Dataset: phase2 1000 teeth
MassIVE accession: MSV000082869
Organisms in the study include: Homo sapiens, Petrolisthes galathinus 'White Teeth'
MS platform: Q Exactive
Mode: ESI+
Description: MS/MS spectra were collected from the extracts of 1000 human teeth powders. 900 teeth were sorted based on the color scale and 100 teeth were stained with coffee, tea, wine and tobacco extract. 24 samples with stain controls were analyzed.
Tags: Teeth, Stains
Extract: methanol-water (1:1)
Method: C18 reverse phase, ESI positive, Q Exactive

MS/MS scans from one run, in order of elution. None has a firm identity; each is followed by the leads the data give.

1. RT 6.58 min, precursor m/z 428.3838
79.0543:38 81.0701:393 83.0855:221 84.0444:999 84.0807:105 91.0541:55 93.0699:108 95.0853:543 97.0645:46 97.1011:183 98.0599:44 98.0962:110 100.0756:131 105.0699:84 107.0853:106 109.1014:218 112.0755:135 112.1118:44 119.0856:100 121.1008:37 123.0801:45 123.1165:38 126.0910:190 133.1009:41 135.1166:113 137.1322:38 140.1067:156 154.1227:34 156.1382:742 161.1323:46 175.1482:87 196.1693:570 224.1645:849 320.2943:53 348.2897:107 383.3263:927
Neutral losses: C2H7N to 383.3263. Ranked ion formulas (unconfirmed): C24H50N3O3+, score 0.55. Top candidate: [M+H]+ of C24H49N3O3. Under C24H50N3O3+: fragments: 383.3263 C22H43N2O3+, 320.2943 C21H38NO+, 224.1645 C13H22NO2+, 196.1693 C12H22NO+, 175.1482 C13H19+, 161.1323 C12H17+, 156.1382 C9H18NO+, 140.1067 C8H14NO+, 135.1166 C10H15+, 133.1009 C10H13+, 126.0910 C7H12NO+, 123.0801 C8H11O+, 119.0856 C9H11+, 112.1118 C7H14N+, 112.0755 C6H10NO+, 109.1014 C8H13+, 107.0853 C8H11+, 105.0699 C8H9+, 100.0756 C5H10NO+, 98.0962 C6H12N+, 98.0599 C5H8NO+, 97.1011 C7H13+, 97.0645 C6H9O+, 95.0853 C7H11+, 93.0699 C7H9+, 91.0541 C7H7+, 84.0807 C5H10N+, 84.0444 C4H6NO+, 83.0855 C6H11+, 81.0701 C6H9+.

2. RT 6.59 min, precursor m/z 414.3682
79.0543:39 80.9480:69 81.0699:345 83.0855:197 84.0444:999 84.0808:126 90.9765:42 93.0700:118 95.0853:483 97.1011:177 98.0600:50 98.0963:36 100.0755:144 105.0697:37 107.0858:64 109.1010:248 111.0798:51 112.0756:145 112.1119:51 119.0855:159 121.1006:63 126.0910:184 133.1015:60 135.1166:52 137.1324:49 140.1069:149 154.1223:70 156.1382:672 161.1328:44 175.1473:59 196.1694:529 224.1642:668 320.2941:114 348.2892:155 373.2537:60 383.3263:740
Neutral losses: CH5N to 383.3263. Small ions: 156.1382 C9H18NO+, 154.1223 C9H16NO+, 140.1069 C8H14NO+, 135.1166 C10H15+, 133.1015 C10H13+, 121.1006 C9H13+, 119.0855 C9H11+, 112.1119 C7H14N+, 112.0756 C6H10NO+, 109.1010 C8H13+, 107.0858 C8H11+, 100.0755 C5H10NO+, 97.1011 C7H13+, 95.0853 C7H11+, 93.0700 C7H9+, 84.0808 C5H10N+, 84.0444 C4H6NO+, 83.0855 C6H11+, 81.0699 C6H9+. Ranked ion formulas (unconfirmed): C23H48N3O3+, score 0.49.

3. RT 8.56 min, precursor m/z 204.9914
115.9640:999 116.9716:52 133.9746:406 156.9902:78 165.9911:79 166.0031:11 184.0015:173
Reads as inorganic or metal-containing ion.
